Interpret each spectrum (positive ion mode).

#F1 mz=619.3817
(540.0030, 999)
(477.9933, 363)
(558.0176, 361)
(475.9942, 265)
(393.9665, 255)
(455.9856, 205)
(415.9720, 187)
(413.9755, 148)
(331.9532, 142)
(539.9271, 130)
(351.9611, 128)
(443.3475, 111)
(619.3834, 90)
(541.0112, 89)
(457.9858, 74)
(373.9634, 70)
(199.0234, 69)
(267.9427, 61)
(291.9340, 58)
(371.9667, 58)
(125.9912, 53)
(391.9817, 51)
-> Tentative composition C35H55O9+. This scan alone may not settle the call. Much of the strong signal is not assigned to this ion. It comes off at 339 s.

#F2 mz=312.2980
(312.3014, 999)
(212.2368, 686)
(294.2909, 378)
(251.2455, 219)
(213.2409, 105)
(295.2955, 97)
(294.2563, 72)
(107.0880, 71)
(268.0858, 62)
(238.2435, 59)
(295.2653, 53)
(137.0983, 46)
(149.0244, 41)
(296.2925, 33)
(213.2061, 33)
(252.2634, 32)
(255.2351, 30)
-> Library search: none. Tentative formulas, best first: C18H38N3O+ (51% of fragment height). If right, neutral C18H37N3O, [M+H]+. Assuming C18H38N3O+: peaks explained: 294.2909 C18H36N3+, 251.2455 C16H31N2+, 212.2368 C14H30N+. It comes off at 332 s.

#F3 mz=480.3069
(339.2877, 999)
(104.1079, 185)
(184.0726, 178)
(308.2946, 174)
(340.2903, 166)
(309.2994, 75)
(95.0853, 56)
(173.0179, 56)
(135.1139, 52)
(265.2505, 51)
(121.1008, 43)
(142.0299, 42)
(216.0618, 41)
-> The ion is C23H47NO7P+. Class: Glycerophospholipids. This scan alone may not settle the call. It comes off at 359 s.
Peak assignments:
- 95.0853 = C7H11+
- 104.1079 = C5H14NO+
- 121.1008 = C9H13+
- 184.0726 = C5H15NO4P+
- 216.0618 = C5H15NO6P+
- 265.2505 = C18H33O+
- 308.2946 = C20H38NO+
- 339.2877 = C21H39O3+

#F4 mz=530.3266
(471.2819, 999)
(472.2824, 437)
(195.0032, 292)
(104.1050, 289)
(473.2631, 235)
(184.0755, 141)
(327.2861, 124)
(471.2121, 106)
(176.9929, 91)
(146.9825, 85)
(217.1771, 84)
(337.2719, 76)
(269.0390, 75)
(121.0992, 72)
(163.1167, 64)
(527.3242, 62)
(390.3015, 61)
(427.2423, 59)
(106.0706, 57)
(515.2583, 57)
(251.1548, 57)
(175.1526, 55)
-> Tentatively the lipid LPE 22:4 (C27H48NO7P, [M+H]+). This scan alone may not settle the call. It comes off at 368 s.
Peak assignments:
- 104.1050 = C5H14NO+
- 121.0992 = C9H13+
- 146.9825 = C4H4O4P+
- 176.9929 = C5H6O5P+
- 184.0755 = C12H10NO+
- 195.0032 = C5H8O6P+
- 217.1771 = C12H25O3+
- 327.2861 = C20H39O3+
- 337.2719 = C21H37O3+
- 390.3015 = C24H40NO3+
- 427.2423 = C26H36O3P+
- 471.2819 = C25H44O6P+ loss of C2H5NO
- 473.2631 = C24H42O7P+ loss of C3H7N

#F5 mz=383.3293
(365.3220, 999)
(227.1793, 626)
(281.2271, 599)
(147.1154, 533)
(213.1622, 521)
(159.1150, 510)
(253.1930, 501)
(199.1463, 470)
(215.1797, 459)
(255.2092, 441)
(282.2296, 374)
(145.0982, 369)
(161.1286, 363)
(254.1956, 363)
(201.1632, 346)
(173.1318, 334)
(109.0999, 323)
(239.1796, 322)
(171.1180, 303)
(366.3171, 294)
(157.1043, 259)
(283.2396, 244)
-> Likely formula C27H46O3 ([M+H-2H2O]+, ion C27H43O+). Class: Steroids and steroid derivatives. It comes off at 325 s.
Chance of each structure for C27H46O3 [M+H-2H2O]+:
- CC(C)=CCCC(C)C1CCC2C3C(O)CC4CC(O)CCC4(C)C3CC(O)C12C (0.11)
- none of these (0.89)
Peak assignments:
- 109.0999 = C8H13+
- 147.1154 = C11H15+
- 159.1150 = C12H15+
- 171.1180 = C13H15+
- 173.1318 = C13H17+
- 199.1463 = C15H19+
- 201.1632 = C15H21+
- 213.1622 = C16H21+
- 215.1797 = C16H23+
- 227.1793 = C17H23+
- 239.1796 = C18H23+
- 253.1930 = C19H25+
- 255.2092 = C19H27+
- 281.2271 = C21H29+
- 283.2396 = C21H31+
- 365.3220 = C27H41+ loss of H2O

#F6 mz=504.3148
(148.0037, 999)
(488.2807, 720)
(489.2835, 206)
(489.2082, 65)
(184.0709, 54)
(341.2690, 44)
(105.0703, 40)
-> Tentative composition C29H46NO4S+. Another ion of the same compound would help confirm this. It comes off at 318 s.
Peak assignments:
- 105.0703 = C8H9+
- 341.2690 = C20H37O4+
- 488.2807 = C28H42NO4S+ loss of CH4

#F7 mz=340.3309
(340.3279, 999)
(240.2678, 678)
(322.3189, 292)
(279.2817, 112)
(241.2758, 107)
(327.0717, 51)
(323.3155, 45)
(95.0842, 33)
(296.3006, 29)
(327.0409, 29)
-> Tentative composition C20H42N3O+. This scan alone may not settle the call. It comes off at 360 s.
Peak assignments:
- 95.0842 = C7H11+
- 240.2678 = C16H34N+
- 322.3189 = C20H40N3+ loss of H2O
- 340.3279 = precursor

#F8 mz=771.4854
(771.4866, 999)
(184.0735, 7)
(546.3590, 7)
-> Tentatively the lipid PS 34:5 (C40H68NO10P, [M+NH4]+). This scan alone may not settle the call. It comes off at 384 s.

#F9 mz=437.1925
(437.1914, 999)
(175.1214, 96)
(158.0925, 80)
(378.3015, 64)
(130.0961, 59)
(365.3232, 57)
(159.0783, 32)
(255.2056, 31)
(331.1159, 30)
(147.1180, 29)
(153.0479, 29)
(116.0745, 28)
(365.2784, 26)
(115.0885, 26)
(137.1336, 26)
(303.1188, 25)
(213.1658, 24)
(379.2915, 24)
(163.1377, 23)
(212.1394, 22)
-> Tentative composition C24H30NaO6+. This scan alone may not settle the call. It comes off at 324 s.

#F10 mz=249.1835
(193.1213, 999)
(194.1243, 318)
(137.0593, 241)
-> Likely 3',5'-Bis(tert-butyl)-4'-hydroxyacetophenone, CC(=O)c1cc(C(C)(C)C)c(O)c(C(C)(C)C)c1 (C16H24O2, [M+H]+). It comes off at 363 s.
Chance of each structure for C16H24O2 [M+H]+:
- 3',5'-Bis(tert-butyl)-4'-hydroxyacetophenone, CC(=O)c1cc(C(C)(C)C)c(O)c(C(C)(C)C)c1 (0.86)
- 1-(3,5-dibutyl-4-hydroxyphenyl)ethanone, CCCCc1cc(C(C)=O)cc(CCCC)c1O (0.04)
- none of these (0.10)
Peak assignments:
- 137.0593 = C8H9O2+
- 193.1213 = C12H17O2+ loss of C4H8

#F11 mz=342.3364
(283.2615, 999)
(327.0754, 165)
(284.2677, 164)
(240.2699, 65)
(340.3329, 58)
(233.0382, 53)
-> Tentatively hexadecanoylcholine, CCCCCCCCCCCCCCCC(=O)OCC[N+](C)(C)C or a related isomer (C21H44NO2, [M]+). It comes off at 364 s.
Chance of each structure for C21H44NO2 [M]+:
- hexadecanoylcholine, CCCCCCCCCCCCCCCC(=O)OCC[N+](C)(C)C (0.68)
- none of these (0.32)
Peak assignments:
- 240.2699 = C16H34N+
- 283.2615 = C18H35O2+ loss of C3H9N

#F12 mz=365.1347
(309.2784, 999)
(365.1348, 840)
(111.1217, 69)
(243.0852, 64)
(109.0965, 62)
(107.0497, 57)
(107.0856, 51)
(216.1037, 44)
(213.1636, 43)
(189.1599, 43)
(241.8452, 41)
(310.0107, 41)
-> Tentative composition C20H22NaO5+. This scan alone may not settle the call. Much of the strong signal is not assigned to this ion. It comes off at 371 s.

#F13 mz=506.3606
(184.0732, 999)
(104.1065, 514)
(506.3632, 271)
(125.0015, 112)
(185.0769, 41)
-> Likely the lipid LPC O-18:2 (C26H52NO6P, [M+H]+). It comes off at 350 s.
Peak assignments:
- 104.1065 = C5H14NO+
- 506.3632 = precursor

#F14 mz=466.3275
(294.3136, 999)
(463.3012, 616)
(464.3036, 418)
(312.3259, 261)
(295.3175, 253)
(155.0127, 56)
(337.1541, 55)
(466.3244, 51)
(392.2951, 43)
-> Likely formula C23H48NO6P ([M+H]+, ion C23H49NO6P+). It comes off at 393 s.

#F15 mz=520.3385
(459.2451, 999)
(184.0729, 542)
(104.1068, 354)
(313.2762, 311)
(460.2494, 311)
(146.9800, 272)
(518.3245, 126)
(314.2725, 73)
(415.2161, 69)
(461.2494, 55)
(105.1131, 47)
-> The ion is C26H51NO7P+. It comes off at 352 s.

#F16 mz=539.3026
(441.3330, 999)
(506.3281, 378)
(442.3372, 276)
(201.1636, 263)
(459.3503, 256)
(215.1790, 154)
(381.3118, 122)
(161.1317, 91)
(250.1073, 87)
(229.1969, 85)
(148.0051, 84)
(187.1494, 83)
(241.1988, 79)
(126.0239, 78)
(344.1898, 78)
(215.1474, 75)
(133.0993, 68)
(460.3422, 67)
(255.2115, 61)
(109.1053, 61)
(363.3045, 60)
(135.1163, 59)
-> Likely formula C27H48O7S ([M+Na]+, ion C27H48NaO7S+). Class: Steroids and steroid derivatives. It comes off at 328 s.
Peak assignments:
- 135.1163 = C10H15+
- 161.1317 = C12H17+
- 201.1636 = C15H21+
- 215.1474 = C12H23OS+
- 215.1790 = C16H23+
- 229.1969 = C14H29S+
- 241.1988 = C15H29S+
- 441.3330 = C27H46NaO3+ loss of H2O4S

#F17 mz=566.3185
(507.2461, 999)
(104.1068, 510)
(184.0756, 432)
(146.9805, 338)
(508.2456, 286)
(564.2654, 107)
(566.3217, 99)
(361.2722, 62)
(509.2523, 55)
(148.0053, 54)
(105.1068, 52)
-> Likely the lipid LPC 20:4 (C28H50NO7P, [M+Na]+). It comes off at 345 s.
Peak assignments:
- 104.1068 = C5H14NO+
- 146.9805 = C2H5NaO4P+
- 184.0756 = C12H10NO+
- 507.2461 = C25H41NaO7P+ loss of C3H9N
- 508.2456 = C24H40NNaO7P+ loss of C4H10
- 566.3217 = precursor

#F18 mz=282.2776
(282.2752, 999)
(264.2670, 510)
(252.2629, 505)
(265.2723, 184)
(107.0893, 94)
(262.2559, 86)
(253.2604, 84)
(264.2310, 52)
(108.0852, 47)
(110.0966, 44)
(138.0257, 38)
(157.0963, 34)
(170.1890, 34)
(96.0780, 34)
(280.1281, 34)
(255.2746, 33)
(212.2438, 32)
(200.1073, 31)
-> The ion is C18H36NO+. This scan alone may not settle the call. It comes off at 322 s.

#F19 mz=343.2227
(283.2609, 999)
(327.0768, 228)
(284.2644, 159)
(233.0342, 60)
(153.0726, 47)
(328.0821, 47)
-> The ion is C20H32NaO3+. Another ion of the same compound would help confirm this. Much of the strong signal is not assigned to this ion. It comes off at 366 s.

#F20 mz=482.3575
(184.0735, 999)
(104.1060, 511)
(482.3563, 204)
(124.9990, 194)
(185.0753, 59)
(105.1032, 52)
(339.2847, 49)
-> Likely the lipid LPC O-16:0 (C24H52NO6P, [M+H]+). It comes off at 361 s.
Peak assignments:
- 104.1060 = C5H14NO+
- 124.9990 = C2H6O4P+
- 339.2847 = C21H39O3+
- 482.3563 = precursor

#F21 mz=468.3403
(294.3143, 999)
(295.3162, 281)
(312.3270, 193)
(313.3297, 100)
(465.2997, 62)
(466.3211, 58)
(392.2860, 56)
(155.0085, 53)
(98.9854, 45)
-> Likely the lipid LPE O-18:0 (C23H50NO6P, [M+H]+). It comes off at 392 s.
Peak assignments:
- 98.9854 = H4O4P+
- 155.0085 = C3H8O5P+
- 294.3143 = C20H40N+
- 312.3270 = C20H42NO+

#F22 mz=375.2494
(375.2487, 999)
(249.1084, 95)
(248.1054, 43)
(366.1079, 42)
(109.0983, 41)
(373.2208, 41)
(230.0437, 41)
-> Tentative composition C23H35O4+. This scan alone may not settle the call. It comes off at 392 s.

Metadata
Source given for the study: animalia
Mass spectrometer: maXis
Preparation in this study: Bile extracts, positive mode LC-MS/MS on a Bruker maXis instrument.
Material: bile
Method: positive mode LC-MS/MS, maXis
Title: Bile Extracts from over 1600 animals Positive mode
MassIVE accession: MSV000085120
